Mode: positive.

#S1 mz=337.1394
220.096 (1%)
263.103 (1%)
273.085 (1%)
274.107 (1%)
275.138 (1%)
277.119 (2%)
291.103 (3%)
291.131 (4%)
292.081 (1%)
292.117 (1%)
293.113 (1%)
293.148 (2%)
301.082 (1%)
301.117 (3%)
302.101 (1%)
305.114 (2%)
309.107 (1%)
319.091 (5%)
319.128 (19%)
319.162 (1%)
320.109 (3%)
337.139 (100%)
Ion formula probably C16H21N2O6+. (p = 0.85). Retention time: 1.8 min.
Peak formulas, by exact mass: m/z 273.085 C14H13N2O4+ loss of C2H8O2 | m/z 275.138 C15H19N2O3+ loss of CH2O3 | m/z 292.117 C15H18NO5+ loss of CH3NO | m/z 293.113 C14H17N2O5+ loss of C2H4O | m/z 293.148 C15H21N2O4+ loss of CO2 | m/z 301.117 C16H17N2O4+ loss of 2 H2O | m/z 302.101 C16H16NO5+ loss of H2O + NH3 | m/z 309.107 C14H17N2O6+ loss of C2H4 | m/z 319.128 C16H19N2O5+ loss of H2O | m/z 337.139 precursor

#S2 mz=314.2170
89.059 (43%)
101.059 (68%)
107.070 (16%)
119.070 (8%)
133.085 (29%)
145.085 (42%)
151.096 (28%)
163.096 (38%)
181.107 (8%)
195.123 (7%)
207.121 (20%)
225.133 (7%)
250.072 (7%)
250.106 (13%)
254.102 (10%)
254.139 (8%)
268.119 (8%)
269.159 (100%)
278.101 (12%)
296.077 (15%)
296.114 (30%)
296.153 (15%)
Likely formula C13H28O7 ([M+NH4]+, ion C13H32NO7+). (p = 0.81). Retention time: 1.8 min.
Peak formulas, by exact mass: m/z 89.059 C4H9O2+ | m/z 101.059 C5H9O2+ | m/z 107.070 C4H11O3+ | m/z 119.070 C5H11O3+ | m/z 133.085 C6H13O3+ | m/z 145.085 C7H13O3+ | m/z 151.096 C6H15O4+ | m/z 163.096 C7H15O4+ | m/z 225.133 C9H21O6+ loss of C4H11NO | m/z 269.159 C11H25O7+ loss of C2H7N

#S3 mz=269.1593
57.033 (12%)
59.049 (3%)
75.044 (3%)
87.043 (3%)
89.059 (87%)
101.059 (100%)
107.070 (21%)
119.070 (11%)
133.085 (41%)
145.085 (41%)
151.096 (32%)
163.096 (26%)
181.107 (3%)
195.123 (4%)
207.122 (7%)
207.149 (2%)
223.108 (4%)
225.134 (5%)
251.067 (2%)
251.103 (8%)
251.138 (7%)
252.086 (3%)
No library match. Ranked ion formulas (unconfirmed): C11H25O7+, score 0.78. Top candidate: [M+H]+ of C11H24O7. Under C11H25O7+: fragment formulas: 207.122 C9H19O5+, 163.096 C7H15O4+, 151.096 C6H15O4+, 145.085 C7H13O3+, 133.085 C6H13O3+, 119.070 C5H11O3+, 107.070 C4H11O3+, 101.059 C5H9O2+, 89.059 C4H9O2+, 57.033 C3H5O+. Retention time: 1.8 min.

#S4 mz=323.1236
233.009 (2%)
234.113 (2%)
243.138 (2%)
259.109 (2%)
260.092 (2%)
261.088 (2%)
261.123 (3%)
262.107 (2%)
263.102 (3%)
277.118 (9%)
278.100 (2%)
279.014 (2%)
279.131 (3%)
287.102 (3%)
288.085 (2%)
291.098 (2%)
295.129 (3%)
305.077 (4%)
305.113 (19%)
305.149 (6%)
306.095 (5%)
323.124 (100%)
Ion formula C15H19N2O6+; adduct and structure open. Retention time: 1.8 min.

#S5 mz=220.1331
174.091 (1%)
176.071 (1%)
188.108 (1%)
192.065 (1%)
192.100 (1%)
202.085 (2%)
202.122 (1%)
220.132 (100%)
Ion formula C13H18NO2+; adduct and structure open. A better scan would help confirm this. (p = 0.96). Retention time: 1.8 min.
Peak formulas, by exact mass: m/z 174.091 C11H12NO+ loss of C2H6O | m/z 176.071 C10H10NO2+ loss of C3H8 | m/z 192.100 C11H14NO2+ loss of C2H4 | m/z 202.122 C13H16NO+ loss of H2O | m/z 220.132 precursor

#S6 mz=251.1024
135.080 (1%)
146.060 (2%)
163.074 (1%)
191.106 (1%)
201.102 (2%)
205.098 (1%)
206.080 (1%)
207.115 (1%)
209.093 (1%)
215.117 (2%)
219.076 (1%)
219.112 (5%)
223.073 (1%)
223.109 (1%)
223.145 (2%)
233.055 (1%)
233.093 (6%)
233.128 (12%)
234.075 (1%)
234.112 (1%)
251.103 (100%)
Ion formula C12H15N2O4+; adduct and structure open. A better scan would help confirm this. Retention time: 1.9 min.

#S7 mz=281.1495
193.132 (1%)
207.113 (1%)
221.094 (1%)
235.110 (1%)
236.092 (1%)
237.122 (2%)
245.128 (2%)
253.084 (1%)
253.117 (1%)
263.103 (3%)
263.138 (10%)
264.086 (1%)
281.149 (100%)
Ion formula C14H21N2O4+; adduct and structure open. A better scan would help confirm this. (p = 0.95). Retention time: 1.9 min.
Peak formulas, by exact mass: m/z 193.132 C11H17N2O+ loss of C3H4O3 | m/z 207.113 C11H15N2O2+ loss of C3H6O2 | m/z 236.092 C12H14NO4+ loss of C2H7N | m/z 237.122 C12H17N2O3+ loss of C2H4O | m/z 245.128 C14H17N2O2+ loss of 2 H2O | m/z 253.117 C12H17N2O4+ loss of C2H4 | m/z 263.138 C14H19N2O3+ loss of H2O | m/z 281.149 precursor

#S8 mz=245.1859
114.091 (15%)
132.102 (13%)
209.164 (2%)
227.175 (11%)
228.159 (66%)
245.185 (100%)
[M+H]+ of C12H24N2O3, probably N-(6-aminohexanoyl)-6-aminohexanoic acid, NCCCCCC(=O)NCCCCCC(=O)O. (p = 0.74). Retention time: 1.9 min.
Ranked candidates for C12H24N2O3 [M+H]+: 0.74 N-(6-aminohexanoyl)-6-aminohexanoic acid, NCCCCCC(=O)NCCCCCC(=O)O | 0.26 not listed
Peak formulas, by exact mass: m/z 114.091 C6H12NO+ (*C(=O)CCCCCN) | m/z 132.102 C6H14NO2+ (*NCCCCCC(=O)O) | m/z 227.175 C12H23N2O2+ loss of H2O | m/z 228.159 C12H22NO3+ loss of NH3 | m/z 245.185 precursor

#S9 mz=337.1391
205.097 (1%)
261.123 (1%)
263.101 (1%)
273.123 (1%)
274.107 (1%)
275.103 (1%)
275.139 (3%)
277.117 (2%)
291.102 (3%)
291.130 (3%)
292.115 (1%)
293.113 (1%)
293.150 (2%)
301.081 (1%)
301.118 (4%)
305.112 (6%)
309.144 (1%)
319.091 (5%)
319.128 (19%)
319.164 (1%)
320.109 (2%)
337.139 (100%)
Ion formula probably C16H21N2O6+. (p = 0.85). Retention time: 2.0 min.
Peak formulas, by exact mass: m/z 205.097 C11H13N2O2+ | m/z 263.101 C13H15N2O4+ loss of C3H6O2 | m/z 273.123 C15H17N2O3+ loss of CH2O2 + H2O | m/z 275.139 C15H19N2O3+ loss of CH2O3 | m/z 277.117 C14H17N2O4+ loss of C2H4O2 | m/z 301.118 C16H17N2O4+ loss of 2 H2O | m/z 305.112 C15H17N2O5+ loss of CH4O | m/z 319.128 C16H19N2O5+ loss of H2O | m/z 337.139 precursor

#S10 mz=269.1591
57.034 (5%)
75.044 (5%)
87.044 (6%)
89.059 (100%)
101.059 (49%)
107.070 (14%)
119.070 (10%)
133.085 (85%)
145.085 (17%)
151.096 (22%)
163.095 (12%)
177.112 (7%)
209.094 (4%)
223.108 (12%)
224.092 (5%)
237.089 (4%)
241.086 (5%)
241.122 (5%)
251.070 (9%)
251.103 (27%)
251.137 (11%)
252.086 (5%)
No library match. Ranked ion formulas (unconfirmed): C11H25O7+, score 0.84. Top candidate: [M+H]+ of C11H24O7. Under C11H25O7+: fragments: 177.112 C8H17O4+, 163.095 C7H15O4+, 151.096 C6H15O4+, 145.085 C7H13O3+, 133.085 C6H13O3+, 119.070 C5H11O3+, 107.070 C4H11O3+, 101.059 C5H9O2+, 89.059 C4H9O2+, 87.044 C4H7O2+, 75.044 C3H7O2+, 57.034 C3H5O+. Retention time: 2.0 min.

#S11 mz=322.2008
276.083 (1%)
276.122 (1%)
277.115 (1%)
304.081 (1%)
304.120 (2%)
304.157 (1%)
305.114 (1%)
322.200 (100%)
Ion formula probably C18H28NO4+. This spectrum alone may not be enough to confirm it. Retention time: 2.1 min.

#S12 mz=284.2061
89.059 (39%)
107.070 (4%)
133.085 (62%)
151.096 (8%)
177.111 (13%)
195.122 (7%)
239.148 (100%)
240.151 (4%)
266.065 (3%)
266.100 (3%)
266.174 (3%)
[M+NH4]+ of C12H26O6; best candidate, uncertain: 3,6,9,12,15-Pentaoxaheptadecan-1-ol, CCOCCOCCOCCOCCOCCO. Likely class: Organooxygen compounds. (p = 0.54). Retention time: 2.1 min.
Ranked candidates for C12H26O6 [M+NH4]+: 0.54 3,6,9,12,15-Pentaoxaheptadecan-1-ol, CCOCCOCCOCCOCCOCCO | 0.46 not listed
Peak formulas, by exact mass: m/z 89.059 C4H9O2+ | m/z 133.085 C6H13O3+ | m/z 151.096 C6H15O4+ | m/z 195.122 C8H19O5+ loss of C4H11NO | m/z 239.148 C10H23O6+ loss of C2H7N

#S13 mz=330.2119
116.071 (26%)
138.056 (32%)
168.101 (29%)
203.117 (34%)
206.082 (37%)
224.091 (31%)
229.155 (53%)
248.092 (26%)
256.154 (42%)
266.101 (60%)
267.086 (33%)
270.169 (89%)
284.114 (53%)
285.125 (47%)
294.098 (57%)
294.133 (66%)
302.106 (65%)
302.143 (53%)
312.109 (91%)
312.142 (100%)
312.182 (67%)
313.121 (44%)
Ion formula probably C13H32NO8+. Another ion of the same compound would help confirm this. Retention time: 2.4 min.

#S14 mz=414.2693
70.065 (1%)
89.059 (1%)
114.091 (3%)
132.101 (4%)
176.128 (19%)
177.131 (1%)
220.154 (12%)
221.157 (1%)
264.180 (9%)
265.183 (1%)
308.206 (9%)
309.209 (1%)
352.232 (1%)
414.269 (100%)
Likely formula C18H39NO9 ([M+H]+, ion C18H40NO9+). (p = 0.82). Retention time: 2.4 min.
Ranked candidates for C18H39NO9 [M+H]+: 0.19 OCCOCCOCCNCCOCCOCCOCCOCCOCCO | 0.11 OCCOCCOCCN(CCOCCOCCO)CCOCCOCCO | 0.03 OCCOCCOCCOCCOCCN(CCOCCO)CCOCCO (in silico) | 0.67 not listed
Peak formulas, by exact mass: m/z 114.091 C6H12NO+ | m/z 132.101 C6H14NO2+ | m/z 176.128 C8H18NO3+ | m/z 220.154 C10H22NO4+ | m/z 264.180 C12H26NO5+ | m/z 308.206 C14H30NO6+ | m/z 352.232 C16H34NO7+ loss of C2H6O2 | m/z 414.269 precursor

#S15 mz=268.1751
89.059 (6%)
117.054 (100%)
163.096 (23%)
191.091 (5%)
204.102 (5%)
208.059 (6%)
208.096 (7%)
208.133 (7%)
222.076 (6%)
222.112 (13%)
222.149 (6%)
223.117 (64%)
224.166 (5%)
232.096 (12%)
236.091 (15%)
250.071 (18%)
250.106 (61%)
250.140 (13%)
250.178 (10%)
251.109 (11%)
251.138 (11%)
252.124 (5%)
Likely formula C11H22O6 ([M+NH4]+, ion C11H26NO6+). Likely class: Carboxylic acids and derivatives. A better scan would help confirm this. (p = 0.90). Retention time: 2.5 min.
Peak formulas, by exact mass: m/z 89.059 C4H9O2+ | m/z 117.054 C5H9O3+ | m/z 163.096 C7H15O4+ | m/z 191.091 C8H15O5+ loss of C3H11NO | m/z 223.117 C9H19O6+ loss of C2H7N

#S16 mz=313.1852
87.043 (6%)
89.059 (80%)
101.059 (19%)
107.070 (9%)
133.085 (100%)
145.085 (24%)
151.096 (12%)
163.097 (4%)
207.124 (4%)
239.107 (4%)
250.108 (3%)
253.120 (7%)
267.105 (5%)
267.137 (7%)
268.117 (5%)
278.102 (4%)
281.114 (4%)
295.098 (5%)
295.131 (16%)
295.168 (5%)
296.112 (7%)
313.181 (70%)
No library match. Ranked ion formulas (unconfirmed): C13H29O8+, score 0.62. Top candidate: [M+H]+ of C13H28O8. Under C13H29O8+: main product ions: 151.096 C6H15O4+, 145.085 C7H13O3+, 133.085 C6H13O3+, 107.070 C4H11O3+, 101.059 C5H9O2+, 89.059 C4H9O2+, 87.043 C4H7O2+. Retention time: 2.6 min.

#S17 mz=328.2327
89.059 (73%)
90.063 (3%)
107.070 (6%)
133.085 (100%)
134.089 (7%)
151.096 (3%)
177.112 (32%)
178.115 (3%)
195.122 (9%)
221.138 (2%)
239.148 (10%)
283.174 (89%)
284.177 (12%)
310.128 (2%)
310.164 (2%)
Likely formula C14H30O7 ([M+NH4]+, ion C14H34NO7+). Likely class: Organooxygen compounds. (p = 0.89). Retention time: 2.6 min.
Ranked candidates for C14H30O7 [M+NH4]+: 0.61 CCOCCOCCOCCOCCOCCOCCO | 0.39 not listed
Peak formulas, by exact mass: m/z 89.059 C4H9O2+ | m/z 107.070 C4H11O3+ | m/z 133.085 C6H13O3+ | m/z 177.112 C8H17O4+ | m/z 195.122 C8H19O5+ | m/z 239.148 C10H23O6+ loss of C4H11NO | m/z 283.174 C12H27O7+ loss of C2H7N

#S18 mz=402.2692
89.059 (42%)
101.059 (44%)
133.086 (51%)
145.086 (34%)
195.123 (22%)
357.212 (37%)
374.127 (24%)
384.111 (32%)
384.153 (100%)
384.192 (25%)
Likely formula C17H36O9 ([M+NH4]+, ion C17H40NO9+). Retention time: 2.7 min.

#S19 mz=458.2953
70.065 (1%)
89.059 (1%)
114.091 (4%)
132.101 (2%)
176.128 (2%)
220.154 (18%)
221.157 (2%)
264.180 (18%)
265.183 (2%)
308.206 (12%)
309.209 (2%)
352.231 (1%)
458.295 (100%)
Likely formula C20H43NO10 ([M+H]+, ion C20H44NO10+). (p = 0.80). Retention time: 2.7 min.
Ranked candidates for C20H43NO10 [M+H]+: 0.26 OCCOCCOCCOCCNCCOCCOCCOCCOCCOCCO | 0.03 OCCOCCOCCOCCN(CCOCCOCCO)CCOCCOCCO (in silico) | 0.03 OCCOCCOCCOCCN(CCOCCO)CCOCCOCCOCCO (in silico) | 0.68 not listed
Peak formulas, by exact mass: m/z 114.091 C6H12NO+ | m/z 132.101 C6H14NO2+ | m/z 176.128 C8H18NO3+ | m/z 220.154 C10H22NO4+ | m/z 264.180 C12H26NO5+ | m/z 308.206 C14H30NO6+ | m/z 352.231 C16H34NO7+ | m/z 458.295 precursor

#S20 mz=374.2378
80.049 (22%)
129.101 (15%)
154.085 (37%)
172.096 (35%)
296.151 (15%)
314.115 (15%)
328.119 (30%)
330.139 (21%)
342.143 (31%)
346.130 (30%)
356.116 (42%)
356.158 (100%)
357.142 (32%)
Ion formula C15H36NO9+; adduct and structure open. A better scan would help confirm this. Retention time: 2.7 min.

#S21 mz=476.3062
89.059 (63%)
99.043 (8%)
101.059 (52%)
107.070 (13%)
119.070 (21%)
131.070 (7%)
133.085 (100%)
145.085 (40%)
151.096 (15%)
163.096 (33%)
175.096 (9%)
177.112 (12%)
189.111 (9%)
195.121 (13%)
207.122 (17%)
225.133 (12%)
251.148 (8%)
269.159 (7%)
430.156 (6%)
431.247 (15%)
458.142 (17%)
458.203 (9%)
[M+NH4]+ of C20H42O11, probably decaethylene glycol, OCCOCCOCCOCCOCCOCCOCCOCCOCCOCCO. Likely class: Organooxygen compounds. (p = 0.82). Retention time: 2.8 min.
Ranked candidates for C20H42O11 [M+NH4]+: 0.82 decaethylene glycol, OCCOCCOCCOCCOCCOCCOCCOCCOCCOCCO | 0.18 not listed
Peak formulas, by exact mass: m/z 89.059 C4H9O2+ (*CCOCCO) | m/z 99.043 C5H7O2+ | m/z 101.059 C5H9O2+ | m/z 107.070 C4H11O3+ (*OCCOCCO) | m/z 119.070 C5H11O3+ (*COCCOCCO) | m/z 131.070 C6H11O3+ | m/z 133.085 C6H13O3+ (*CCOCCOCCO) | m/z 145.085 C7H13O3+ | m/z 151.096 C6H15O4+ (*OCCOCCOCCO) | m/z 163.096 C7H15O4+ (*COCCOCCOCCO) | m/z 175.096 C8H15O4+ | m/z 177.112 C8H17O4+ (*CCOCCOCCOCCO) | m/z 189.111 C9H17O4+ | m/z 195.121 C8H19O5+ (*OCCOCCOCCOCCO) | m/z 207.122 C9H19O5+ (*COCCOCCOCCOCCO) | m/z 225.133 C9H21O6+ | m/z 251.148 C11H23O6+ (*COCCOCCOCCOCCOCCO) | m/z 269.159 C11H25O7+ | m/z 431.247 C18H39O11+ loss of C2H7N

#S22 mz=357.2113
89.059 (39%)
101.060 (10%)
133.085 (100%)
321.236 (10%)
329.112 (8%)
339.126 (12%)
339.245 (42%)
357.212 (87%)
Ion formula probably C15H33O9+. (p = 0.57). Retention time: 2.9 min.
Ranked candidates for C15H32O9 [M+H]+: 0.27 OCCOCCOCC(COCCOCCO)OCCOCCO | 0.06 1,3-bis[2-[2-(2-hydroxyethoxy)ethoxy]ethoxy]propan-2-ol, OCCOCCOCCOCC(O)COCCOCCOCCO | 0.04 COC(O)COCCOCCOCCOCCOCCOCCO | 0.63 not listed
Peak formulas, by exact mass: m/z 89.059 C4H9O2+ | m/z 133.085 C6H13O3+ | m/z 357.212 precursor

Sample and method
Source given for the study: environmental samples
Acquired on: LTQ Orbitrap Elite
Preparation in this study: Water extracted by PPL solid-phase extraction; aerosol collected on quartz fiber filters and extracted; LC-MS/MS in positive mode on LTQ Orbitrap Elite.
Material: seawater or river water
Latitude and longitude as deposited: 32.87 N, 117.26 W
Extract: PPL solid-phase extraction
Setting: pier ocean water
Method: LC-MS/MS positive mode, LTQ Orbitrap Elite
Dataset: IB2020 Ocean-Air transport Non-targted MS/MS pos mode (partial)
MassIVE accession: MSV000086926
